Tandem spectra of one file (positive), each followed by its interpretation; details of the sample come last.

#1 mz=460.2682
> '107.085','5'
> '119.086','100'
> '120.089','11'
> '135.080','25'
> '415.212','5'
Low-mass fragments fit 119.086 C9H11+, 107.085 C8H11+. Formula: undetermined. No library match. Retention 0.6 min.

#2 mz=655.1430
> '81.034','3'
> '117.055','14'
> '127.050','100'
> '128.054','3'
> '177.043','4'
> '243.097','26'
Low-mass fragments fit 127.050 C5H7N2O2+, 117.055 C5H9O3+. Formula: undetermined. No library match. Retention 0.7 min.

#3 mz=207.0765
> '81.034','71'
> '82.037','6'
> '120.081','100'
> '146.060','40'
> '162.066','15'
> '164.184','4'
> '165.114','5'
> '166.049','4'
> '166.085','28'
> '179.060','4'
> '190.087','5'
Tentative composition C10H11N2O3+. Confidence 0.90. Retention 0.7 min.
Structure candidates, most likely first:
  1-(furan-2-ylmethyl)-5-methylpyrimidine-2,4-dione, Cc1cn(Cc2ccco2)c(=O)[nH]c1=O as [M+H]+, p=8%
  Stavudine, Cc1cn(C2C=CC(CO)O2)c(=O)nc1O as [M+H-H2O]+, p=3%
  something else, p=89%
Peak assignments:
  81.034 C5H5O+ (C5H6N2O2 lost)
  120.081 C8H10N+ (C2HNO3 lost)
  146.060 C9H8NO+ (CH3NO2 lost)

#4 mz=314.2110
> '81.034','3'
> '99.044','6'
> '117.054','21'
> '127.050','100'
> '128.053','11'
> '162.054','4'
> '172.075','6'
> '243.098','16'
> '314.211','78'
Low-mass fragments fit 99.044 C5H7O2+. Formula: undetermined. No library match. Retention 0.8 min.

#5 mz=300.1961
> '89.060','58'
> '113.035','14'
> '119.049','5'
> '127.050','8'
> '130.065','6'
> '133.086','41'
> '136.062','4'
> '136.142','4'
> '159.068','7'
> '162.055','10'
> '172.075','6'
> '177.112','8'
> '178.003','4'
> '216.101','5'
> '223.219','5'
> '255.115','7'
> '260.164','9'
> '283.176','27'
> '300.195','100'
Low-mass fragments fit 130.065 C9H8N+, 89.060 C4H9O2+. Formula: undetermined. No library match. Retention 0.8 min.

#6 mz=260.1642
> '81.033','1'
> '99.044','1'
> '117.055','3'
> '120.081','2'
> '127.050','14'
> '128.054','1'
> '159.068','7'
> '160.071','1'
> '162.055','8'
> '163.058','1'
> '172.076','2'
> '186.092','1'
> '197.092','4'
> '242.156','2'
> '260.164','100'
Low-mass fragments fit 120.081 C8H10N+. Formula: undetermined. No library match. Retention 0.9 min.

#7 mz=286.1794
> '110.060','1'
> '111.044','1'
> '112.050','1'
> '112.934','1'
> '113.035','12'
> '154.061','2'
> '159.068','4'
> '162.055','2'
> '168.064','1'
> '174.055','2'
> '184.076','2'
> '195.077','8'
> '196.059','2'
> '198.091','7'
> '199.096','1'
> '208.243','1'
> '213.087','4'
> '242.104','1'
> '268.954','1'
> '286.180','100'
Low-mass fragments fit 111.044 C6H7O2+, 110.060 C6H8NO+. Formula: undetermined. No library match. Retention 0.9 min.

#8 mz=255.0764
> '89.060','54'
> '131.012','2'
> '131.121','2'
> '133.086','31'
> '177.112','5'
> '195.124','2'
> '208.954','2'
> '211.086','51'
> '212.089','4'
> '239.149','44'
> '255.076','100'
Neutral losses: CO2 to 211.086. Low-mass fragments fit 89.060 C4H9O2+. Formula: undetermined. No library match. Retention 1.4 min.

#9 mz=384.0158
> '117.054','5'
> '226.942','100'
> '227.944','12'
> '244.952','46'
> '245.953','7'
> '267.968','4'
Reads as inorganic or metal-containing ion. Confidence 0.80. Retention 2.4 min.

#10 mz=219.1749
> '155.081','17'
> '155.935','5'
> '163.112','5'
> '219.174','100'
Tentative composition C15H23O+. This scan alone may not settle the call. Retention 3.3 min.

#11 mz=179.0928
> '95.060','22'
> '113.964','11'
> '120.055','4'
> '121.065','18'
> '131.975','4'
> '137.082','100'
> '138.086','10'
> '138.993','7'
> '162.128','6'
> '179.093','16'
Ion C8H11N4O+, likely [M+H]+ of C8H10N4O; structure open. Confidence 0.87. Retention 4.0 min.
Peak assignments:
  95.060 C5H7N2+ (C3H4N2O lost)
  137.082 C6H9N4+ (C2H2O lost)
  179.093 C8H11N4O+ (precursor)

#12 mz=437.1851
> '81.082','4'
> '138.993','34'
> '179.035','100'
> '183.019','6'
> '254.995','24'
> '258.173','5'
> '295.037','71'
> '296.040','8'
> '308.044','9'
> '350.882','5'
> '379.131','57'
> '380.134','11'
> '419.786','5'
Formula: undetermined. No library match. Retention 4.1 min.

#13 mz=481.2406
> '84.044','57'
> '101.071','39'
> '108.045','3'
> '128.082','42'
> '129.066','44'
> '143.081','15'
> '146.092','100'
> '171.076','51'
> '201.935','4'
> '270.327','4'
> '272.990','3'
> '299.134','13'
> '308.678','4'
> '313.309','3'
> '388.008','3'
Low-mass fragments fit 171.076 C7H11N2O3+, 146.092 C5H12N3O2+, 143.081 C6H11N2O2+, 129.066 C5H9N2O2+, 128.082 C5H10N3O+, 101.071 C4H9N2O+, 84.044 C4H6NO+. Formula candidates: C21H33N6O7+ 0.12. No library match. Retention 4.3 min.

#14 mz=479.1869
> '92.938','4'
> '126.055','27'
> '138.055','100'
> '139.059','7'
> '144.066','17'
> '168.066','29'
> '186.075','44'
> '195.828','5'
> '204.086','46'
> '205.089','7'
[M+H-H2O]+ of C19H32N2O13; probably (NAG)(NAM)-None, CC(=O)NC1C(OC2C(CO)OC(O)C(NC(C)=O)C2OC(C)C(=O)O)OC(CO)C(O)C1O or a near isomer. Confidence 0.81. Retention 4.9 min.
Structure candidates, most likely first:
  (NAG)(NAM)-None, CC(=O)NC1C(OC2C(CO)OC(O)C(NC(C)=O)C2OC(C)C(=O)O)OC(CO)C(O)C1O as [M+H-H2O]+, p=48%
  (NAG)(anNAM)-None, CC(=O)NC1C(OC2C3COC(O3)C(NC(C)=O)C2OC(C)C(=O)O)OC(CO)C(O)C1O as [M+H]+, p=7%
  beta-MurNAc-(1->4)-GlcpNAc, CC(=O)NC1C(O)OC(CO)C(OC2OC(CO)C(O)C(OC(C)C(=O)O)C2NC(C)=O)C1O as [M+H-H2O]+, p=7%
  CC(=O)NC1C(OC(=O)C(C)OC2C(O)C(CO)OC(O)C2NC(C)=O)OC(CO)C(O)C1O as [M+H-H2O]+, p=3%
  something else, p=35%
Peak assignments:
  126.055 C6H8NO2+
  138.055 C7H8NO2+
  144.066 C6H10NO3+
  168.066 C8H10NO3+
  186.075 C8H12NO4+
  204.086 C8H14NO5+

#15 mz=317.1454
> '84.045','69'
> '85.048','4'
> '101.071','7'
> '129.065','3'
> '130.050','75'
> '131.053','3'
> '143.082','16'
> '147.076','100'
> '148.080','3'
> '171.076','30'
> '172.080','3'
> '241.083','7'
[M+H]+ of C12H20N4O6; a weak lead is CC(=O)NC(CCC(N)=O)C(=O)NC(CCC(N)=O)C(=O)O or something close to it. Confidence 0.52. Retention 5.2 min.
Structure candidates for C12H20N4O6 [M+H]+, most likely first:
  CC(=O)NC(CCC(N)=O)C(=O)NC(CCC(N)=O)C(=O)O, p=52%
  something else, p=48%
Peak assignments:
  84.045 C4H6NO+
  101.071 C4H9N2O+
  130.050 C5H8NO3+ (C7H13N3O3 lost)
  143.082 C6H11N2O2+ (C6H10N2O4 lost)
  147.076 C5H11N2O3+ (C7H10N2O3 lost)
  171.076 C7H11N2O3+ (C5H10N2O3 lost)
  241.083 C10H13N2O5+ (C2H8N2O lost)

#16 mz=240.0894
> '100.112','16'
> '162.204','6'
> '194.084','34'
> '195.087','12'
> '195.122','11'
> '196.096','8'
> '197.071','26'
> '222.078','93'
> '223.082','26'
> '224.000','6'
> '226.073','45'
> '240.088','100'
Neutral losses: H2O to 222.078, CH2O2 to 194.084. Low-mass fragments fit 100.112 C6H14N+. Formula: undetermined. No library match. Retention 5.4 min.

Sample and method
Organism: Homo sapiens
Mass spectrometer: Q Exactive
Preparation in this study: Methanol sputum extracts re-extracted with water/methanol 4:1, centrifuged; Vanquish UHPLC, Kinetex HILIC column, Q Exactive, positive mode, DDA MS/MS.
Run details: method: HILIC positive DDA Q Exactive; treatment: tobramycin; material: sputum; extract: methanol, then water/methanol 4:1; clinical group: cystic fibrosis
Data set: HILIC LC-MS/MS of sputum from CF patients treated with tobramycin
